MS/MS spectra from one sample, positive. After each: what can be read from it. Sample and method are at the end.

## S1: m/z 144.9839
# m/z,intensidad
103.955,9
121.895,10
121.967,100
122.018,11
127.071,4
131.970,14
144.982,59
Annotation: Likely chromium adduct ion: CrC2H7NO3+. tR 544 s.

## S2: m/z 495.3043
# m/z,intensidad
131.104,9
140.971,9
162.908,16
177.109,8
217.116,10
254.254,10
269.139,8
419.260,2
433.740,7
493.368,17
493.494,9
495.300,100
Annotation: Ion formula C29H45NaO3P+; adduct and structure open. This ion alone may not settle the call. tR 503 s.

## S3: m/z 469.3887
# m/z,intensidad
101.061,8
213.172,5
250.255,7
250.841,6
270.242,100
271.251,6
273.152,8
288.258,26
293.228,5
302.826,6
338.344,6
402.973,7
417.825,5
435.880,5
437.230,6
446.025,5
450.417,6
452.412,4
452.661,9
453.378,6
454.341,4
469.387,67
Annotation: Ion formula C26H54NaO5+; adduct and structure open. This ion alone may not settle the call. tR 514 s.

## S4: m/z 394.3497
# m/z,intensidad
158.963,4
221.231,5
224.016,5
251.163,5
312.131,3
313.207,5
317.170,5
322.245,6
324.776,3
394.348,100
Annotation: Ion formula probably C28H44N+. A better scan would help confirm this. tR 539 s.

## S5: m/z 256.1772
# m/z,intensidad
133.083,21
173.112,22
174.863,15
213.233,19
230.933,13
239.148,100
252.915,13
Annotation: Ion formula C10H26NO6+; adduct and structure open. A better scan would help confirm this. tR 559 s.

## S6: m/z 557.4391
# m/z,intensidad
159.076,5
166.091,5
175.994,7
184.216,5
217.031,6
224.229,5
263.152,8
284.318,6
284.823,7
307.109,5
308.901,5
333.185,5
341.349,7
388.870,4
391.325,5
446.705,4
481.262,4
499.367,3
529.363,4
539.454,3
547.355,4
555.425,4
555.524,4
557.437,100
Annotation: Ion formula C30H62NaO7+; adduct and structure open. This ion alone may not settle the call. tR 511 s.

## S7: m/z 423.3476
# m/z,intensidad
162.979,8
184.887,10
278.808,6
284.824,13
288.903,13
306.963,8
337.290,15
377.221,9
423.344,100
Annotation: Ion formula probably C24H48NaO4+. This ion alone may not settle the call. tR 515 s.

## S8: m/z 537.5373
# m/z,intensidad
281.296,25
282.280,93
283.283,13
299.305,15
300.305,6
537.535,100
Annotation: Tentatively N-[2-(hexadecanoylamino)ethyl]hexadecanamide, CCCCCCCCCCCCCCCC(=O)NCCNC(=O)CCCCCCCCCCCCCCC or a related isomer (C34H68N2O2, [M+H]+). tR 535 s.
Fragment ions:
- 281.296 C18H37N2+
- 282.280 C18H36NO+
- 299.305 C18H39N2O+
- 537.535 C34H69N2O2+ precursor
Candidates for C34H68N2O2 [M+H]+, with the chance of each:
- N-[2-(hexadecanoylamino)ethyl]hexadecanamide, CCCCCCCCCCCCCCCC(=O)NCCNC(=O)CCCCCCCCCCCCCCC 0.68
- not listed 0.32

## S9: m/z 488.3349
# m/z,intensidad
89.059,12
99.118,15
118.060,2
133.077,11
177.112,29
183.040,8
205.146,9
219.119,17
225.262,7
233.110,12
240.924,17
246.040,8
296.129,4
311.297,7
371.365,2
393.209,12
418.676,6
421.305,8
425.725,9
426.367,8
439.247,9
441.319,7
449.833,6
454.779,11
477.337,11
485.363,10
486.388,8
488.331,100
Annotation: Small ions: 99.118 C7H15+, 89.059 C4H9O2+. Commonly read as 89.059 (polyethylene glycol unit), though other structures fit. tR 500 s.

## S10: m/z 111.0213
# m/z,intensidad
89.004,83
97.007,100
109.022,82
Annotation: Ion formula probably C2H8O3P+. A better scan would help confirm this. tR 550 s.

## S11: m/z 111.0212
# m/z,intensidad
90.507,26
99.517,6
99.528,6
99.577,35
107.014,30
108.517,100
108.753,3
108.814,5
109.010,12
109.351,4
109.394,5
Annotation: Ion formula probably C2H8O3P+. A better scan would help confirm this. Much of the strong signal is not assigned to this ion. tR 508 s.

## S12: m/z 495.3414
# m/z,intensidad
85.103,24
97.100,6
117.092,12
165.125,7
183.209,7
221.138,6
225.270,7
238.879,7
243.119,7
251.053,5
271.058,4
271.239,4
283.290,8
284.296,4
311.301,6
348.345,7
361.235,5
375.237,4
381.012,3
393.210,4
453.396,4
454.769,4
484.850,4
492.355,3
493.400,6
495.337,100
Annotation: Small ions: 97.100 C7H13+, 85.103 C6H13+. tR 513 s.

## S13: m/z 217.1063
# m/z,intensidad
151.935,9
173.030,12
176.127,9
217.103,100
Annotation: Reads as inorganic or metal-containing ion. A better scan would help confirm this. tR 518 s.

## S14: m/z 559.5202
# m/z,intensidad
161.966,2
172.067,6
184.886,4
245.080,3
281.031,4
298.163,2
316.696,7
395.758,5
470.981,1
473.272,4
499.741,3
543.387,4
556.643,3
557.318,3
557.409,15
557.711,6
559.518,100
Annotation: Ion formula C34H68N2NaO2+; adduct and structure open. This ion alone may not settle the call. tR 531 s.

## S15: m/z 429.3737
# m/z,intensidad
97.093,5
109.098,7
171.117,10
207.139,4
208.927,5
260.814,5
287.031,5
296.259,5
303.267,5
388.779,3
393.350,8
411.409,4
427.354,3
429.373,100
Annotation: Ion formula probably C29H49O2+. A better scan would help confirm this. tR 515 s.

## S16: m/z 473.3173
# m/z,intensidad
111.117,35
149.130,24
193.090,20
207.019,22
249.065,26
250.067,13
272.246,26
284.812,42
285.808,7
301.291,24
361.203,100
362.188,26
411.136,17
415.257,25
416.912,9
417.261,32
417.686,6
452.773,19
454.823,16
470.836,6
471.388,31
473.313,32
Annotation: Ion formula probably C29H46O3P+. A better scan would help confirm this. Much of the strong signal is not assigned to this ion. tR 503 s.

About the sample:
Organism or sample type: Homo sapiens
MS platform: maXis
Study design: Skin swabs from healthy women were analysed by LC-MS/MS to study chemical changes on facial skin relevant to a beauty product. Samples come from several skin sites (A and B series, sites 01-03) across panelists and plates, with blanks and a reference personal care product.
Method: C18 reverse phase, ESI positive, maXis
Material: facial skin swab
Extract: ethanol-water 1:1
Clinical group: healthy
Project: Shiseido skin samples
Accession: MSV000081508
